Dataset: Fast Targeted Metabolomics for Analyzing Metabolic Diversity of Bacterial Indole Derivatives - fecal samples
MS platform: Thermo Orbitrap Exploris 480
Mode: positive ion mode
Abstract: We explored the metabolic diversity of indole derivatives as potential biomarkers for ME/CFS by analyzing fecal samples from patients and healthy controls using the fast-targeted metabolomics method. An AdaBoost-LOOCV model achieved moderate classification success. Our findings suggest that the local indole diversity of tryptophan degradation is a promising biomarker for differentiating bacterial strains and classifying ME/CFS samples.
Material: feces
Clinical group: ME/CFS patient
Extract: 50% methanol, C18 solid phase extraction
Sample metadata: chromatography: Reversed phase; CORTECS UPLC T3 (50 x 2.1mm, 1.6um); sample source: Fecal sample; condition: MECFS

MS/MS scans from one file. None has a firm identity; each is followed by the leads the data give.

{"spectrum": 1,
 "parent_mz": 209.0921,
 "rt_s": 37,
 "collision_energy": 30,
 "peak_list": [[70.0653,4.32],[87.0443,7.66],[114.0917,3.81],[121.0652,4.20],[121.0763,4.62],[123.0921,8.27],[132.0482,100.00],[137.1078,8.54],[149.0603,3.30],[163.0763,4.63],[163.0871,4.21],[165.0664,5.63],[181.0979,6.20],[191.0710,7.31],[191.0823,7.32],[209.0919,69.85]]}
Best ion formula, uncertain: C10H13N2O3+.

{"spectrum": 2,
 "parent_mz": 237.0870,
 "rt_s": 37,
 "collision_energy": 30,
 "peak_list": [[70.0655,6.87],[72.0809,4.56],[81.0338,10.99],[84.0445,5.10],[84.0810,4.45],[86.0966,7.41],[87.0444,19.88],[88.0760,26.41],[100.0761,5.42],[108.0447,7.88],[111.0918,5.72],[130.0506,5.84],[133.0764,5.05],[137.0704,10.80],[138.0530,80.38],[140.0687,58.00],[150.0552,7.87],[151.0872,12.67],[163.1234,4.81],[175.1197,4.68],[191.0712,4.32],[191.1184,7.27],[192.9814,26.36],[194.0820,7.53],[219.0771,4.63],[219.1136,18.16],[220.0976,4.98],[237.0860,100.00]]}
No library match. No formula scored well. Neutral losses: C3H2O3 to 151.0872. Fragments with one fitting formula: 151.0872 C8H11N2O+, 133.0764 C8H9N2+, 130.0506 C5H8NO3+, 111.0918 C6H11N2+, 108.0447 C6H6NO+, 100.0761 C5H10NO+, 88.0760 C4H10NO+, 87.0444 C4H7O2+, 84.0810 C5H10N+, 84.0445 C4H6NO+, 81.0338 C5H5O+, 72.0809 C4H10N+, 70.0655 C4H8N+.

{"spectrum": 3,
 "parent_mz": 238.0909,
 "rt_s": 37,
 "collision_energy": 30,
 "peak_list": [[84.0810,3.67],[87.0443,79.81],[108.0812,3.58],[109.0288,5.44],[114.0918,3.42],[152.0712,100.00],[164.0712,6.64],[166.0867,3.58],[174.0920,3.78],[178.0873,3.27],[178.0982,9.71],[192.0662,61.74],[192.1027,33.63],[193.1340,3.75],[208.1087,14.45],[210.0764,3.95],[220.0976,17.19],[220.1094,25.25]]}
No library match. No formula scored well. Fragments with one fitting formula: 152.0712 C8H10NO2+, 109.0288 C6H5O2+, 87.0443 C4H7O2+.

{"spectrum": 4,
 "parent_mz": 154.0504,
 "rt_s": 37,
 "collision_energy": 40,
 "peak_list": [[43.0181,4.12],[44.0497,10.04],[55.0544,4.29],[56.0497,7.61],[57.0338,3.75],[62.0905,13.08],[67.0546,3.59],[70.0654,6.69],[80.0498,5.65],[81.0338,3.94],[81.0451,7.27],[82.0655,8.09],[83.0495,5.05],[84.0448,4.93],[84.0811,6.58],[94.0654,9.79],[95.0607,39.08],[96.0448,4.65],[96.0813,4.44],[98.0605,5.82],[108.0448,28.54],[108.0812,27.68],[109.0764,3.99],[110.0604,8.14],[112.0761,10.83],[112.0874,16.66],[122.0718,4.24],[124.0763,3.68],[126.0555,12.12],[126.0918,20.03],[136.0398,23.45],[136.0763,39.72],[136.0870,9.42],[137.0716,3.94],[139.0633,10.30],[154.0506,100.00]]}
Ion C7H8NO3+, likely [M+H]+ of C7H7NO3; structure open.

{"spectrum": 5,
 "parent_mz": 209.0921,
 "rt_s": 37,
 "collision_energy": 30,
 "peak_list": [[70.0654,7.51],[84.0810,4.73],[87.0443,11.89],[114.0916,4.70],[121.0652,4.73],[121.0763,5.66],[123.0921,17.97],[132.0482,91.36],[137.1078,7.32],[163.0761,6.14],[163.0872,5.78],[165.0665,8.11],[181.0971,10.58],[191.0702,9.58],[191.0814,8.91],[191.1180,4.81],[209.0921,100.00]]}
Best ion formula, uncertain: C10H13N2O3+.

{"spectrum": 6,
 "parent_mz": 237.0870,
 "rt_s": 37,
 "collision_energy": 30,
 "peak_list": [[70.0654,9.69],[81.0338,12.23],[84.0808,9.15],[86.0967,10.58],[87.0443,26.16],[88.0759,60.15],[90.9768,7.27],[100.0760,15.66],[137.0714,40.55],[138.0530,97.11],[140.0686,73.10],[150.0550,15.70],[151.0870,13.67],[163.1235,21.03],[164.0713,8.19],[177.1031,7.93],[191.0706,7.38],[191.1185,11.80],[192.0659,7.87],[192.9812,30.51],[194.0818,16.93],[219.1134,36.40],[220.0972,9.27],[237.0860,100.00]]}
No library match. No formula scored well. Neutral losses: HNCO to 194.0818, C3H2O3 to 151.0870. Fragments with one fitting formula: 151.0870 C8H11N2O+, 137.0714 C7H9N2O+, 100.0760 C5H10NO+, 88.0759 C4H10NO+, 87.0443 C4H7O2+, 84.0808 C5H10N+, 81.0338 C5H5O+, 70.0654 C4H8N+.

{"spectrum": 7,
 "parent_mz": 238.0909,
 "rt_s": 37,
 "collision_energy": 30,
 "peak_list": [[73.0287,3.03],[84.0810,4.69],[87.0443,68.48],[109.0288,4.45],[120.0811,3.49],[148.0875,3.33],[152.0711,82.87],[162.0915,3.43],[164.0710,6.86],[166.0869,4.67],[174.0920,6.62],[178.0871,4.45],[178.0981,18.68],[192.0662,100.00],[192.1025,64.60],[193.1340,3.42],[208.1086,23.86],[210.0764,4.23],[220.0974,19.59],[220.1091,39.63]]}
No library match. No formula scored well. Fragments with one fitting formula: 174.0920 C11H12NO+, 152.0711 C8H10NO2+, 87.0443 C4H7O2+.

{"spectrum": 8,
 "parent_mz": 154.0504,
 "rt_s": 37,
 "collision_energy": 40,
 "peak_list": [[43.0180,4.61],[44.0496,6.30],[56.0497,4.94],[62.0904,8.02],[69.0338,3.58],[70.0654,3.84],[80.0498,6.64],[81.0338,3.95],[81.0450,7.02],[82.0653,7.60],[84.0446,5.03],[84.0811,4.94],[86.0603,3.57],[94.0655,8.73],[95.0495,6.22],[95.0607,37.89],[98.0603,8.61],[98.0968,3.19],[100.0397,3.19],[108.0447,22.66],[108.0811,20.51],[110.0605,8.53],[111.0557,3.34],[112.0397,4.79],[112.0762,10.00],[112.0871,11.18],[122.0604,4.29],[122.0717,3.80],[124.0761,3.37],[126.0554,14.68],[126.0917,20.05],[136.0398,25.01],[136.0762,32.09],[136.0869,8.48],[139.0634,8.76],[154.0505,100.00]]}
Ion C7H8NO3+, likely [M+H]+ of C7H7NO3; structure open.

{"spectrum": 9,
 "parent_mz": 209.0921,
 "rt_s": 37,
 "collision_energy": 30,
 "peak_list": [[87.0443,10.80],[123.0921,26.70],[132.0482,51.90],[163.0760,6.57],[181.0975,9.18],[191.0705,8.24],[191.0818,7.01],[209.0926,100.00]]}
Best ion formula, uncertain: C10H13N2O3+. This scan alone may not settle the call.

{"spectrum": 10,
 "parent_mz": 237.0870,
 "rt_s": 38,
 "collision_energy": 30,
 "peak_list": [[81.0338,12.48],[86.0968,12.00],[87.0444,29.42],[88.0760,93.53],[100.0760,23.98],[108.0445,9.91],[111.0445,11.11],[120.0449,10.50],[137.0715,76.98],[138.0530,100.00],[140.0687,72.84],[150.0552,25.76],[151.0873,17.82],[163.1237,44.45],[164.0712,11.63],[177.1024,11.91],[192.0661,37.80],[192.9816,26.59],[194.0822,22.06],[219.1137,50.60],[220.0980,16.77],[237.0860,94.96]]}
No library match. No formula scored well. Neutral losses: HNCO to 194.0822, CH3NO to 192.0661, C3H2O3 to 151.0873. Fragments with one fitting formula: 151.0873 C8H11N2O+, 137.0715 C7H9N2O+, 111.0445 C6H7O2+, 108.0445 C6H6NO+, 100.0760 C5H10NO+, 88.0760 C4H10NO+, 87.0444 C4H7O2+, 81.0338 C5H5O+.

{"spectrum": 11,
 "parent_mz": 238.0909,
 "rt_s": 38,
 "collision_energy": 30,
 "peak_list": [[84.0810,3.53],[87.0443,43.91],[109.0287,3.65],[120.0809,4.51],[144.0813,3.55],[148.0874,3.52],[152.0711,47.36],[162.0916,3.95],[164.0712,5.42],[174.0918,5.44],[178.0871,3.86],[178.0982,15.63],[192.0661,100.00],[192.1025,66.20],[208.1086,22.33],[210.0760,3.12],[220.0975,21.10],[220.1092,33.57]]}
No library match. No formula scored well. Fragments with one fitting formula: 152.0711 C8H10NO2+, 87.0443 C4H7O2+.

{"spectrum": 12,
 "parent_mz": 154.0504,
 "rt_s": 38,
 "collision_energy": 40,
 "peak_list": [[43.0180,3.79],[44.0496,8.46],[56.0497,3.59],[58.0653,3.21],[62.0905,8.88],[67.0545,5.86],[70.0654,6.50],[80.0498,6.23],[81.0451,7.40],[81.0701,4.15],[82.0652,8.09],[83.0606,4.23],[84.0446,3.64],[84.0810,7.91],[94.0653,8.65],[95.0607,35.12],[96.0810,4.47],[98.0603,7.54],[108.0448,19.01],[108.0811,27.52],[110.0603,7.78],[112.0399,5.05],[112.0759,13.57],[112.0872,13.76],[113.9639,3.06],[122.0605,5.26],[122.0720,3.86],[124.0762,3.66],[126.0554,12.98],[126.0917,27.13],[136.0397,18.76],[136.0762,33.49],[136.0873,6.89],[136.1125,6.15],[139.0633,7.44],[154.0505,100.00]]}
Ion C7H8NO3+, likely [M+H]+ of C7H7NO3; structure open.

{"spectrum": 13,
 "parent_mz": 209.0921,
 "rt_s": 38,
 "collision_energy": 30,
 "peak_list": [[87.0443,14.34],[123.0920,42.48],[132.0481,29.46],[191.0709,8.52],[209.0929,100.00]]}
Best ion formula, uncertain: C10H13N2O3+. This scan alone may not settle the call. Confidence 0.75.
Peaks: 209.0929 = C10H13N2O3+ (precursor) | 123.0920 = C7H11N2+ loss of C3H2O3 | 87.0443 = C4H7O2+

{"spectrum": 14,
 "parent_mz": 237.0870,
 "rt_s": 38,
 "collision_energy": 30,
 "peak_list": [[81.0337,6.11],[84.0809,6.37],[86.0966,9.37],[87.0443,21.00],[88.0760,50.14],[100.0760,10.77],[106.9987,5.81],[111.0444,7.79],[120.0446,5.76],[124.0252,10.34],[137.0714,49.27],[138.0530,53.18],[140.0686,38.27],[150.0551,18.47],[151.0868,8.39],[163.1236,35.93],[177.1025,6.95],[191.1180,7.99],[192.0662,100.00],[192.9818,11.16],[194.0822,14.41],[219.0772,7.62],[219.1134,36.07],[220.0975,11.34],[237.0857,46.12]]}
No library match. No formula scored well. Neutral losses: HNCO to 194.0822, CH3NO to 192.0662. Fragments with one fitting formula: 137.0714 C7H9N2O+, 120.0446 C7H6NO+, 111.0444 C6H7O2+, 100.0760 C5H10NO+, 88.0760 C4H10NO+, 87.0443 C4H7O2+, 84.0809 C5H10N+, 81.0337 C5H5O+.

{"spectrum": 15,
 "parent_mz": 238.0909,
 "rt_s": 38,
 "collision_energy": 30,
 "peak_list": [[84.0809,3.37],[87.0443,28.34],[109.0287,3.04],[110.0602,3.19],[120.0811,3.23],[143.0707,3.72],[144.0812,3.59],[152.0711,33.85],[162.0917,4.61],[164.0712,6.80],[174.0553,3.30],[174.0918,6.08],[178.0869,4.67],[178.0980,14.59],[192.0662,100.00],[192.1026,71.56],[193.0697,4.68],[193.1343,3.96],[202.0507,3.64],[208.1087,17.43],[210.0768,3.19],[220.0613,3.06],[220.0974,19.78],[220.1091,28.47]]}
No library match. No formula scored well. Fragments with one fitting formula: 152.0711 C8H10NO2+, 87.0443 C4H7O2+.
